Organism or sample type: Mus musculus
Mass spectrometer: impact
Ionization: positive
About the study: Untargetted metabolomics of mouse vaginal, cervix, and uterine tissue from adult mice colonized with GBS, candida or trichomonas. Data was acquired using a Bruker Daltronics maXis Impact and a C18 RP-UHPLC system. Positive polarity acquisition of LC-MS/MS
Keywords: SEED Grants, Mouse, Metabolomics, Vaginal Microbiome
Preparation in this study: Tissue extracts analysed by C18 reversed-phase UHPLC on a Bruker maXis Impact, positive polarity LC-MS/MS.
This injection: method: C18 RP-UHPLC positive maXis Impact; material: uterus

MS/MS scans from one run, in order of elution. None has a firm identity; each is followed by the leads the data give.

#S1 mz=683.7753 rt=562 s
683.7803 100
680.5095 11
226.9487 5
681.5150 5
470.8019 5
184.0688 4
Likely inorganic or metal-containing ion.

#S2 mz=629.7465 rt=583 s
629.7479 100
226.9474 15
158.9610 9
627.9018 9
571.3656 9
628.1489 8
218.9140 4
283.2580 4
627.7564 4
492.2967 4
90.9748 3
Likely inorganic or metal-containing ion.

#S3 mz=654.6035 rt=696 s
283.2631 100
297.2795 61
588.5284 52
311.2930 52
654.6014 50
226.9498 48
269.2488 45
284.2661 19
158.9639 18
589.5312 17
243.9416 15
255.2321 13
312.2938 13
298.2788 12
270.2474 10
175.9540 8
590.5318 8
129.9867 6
Tentative composition C40H80NO5+. This scan alone may not settle the call.

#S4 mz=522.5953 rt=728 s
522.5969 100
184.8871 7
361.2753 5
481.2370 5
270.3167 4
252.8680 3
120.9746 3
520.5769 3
The ion is C36H76N+. This scan alone may not settle the call.
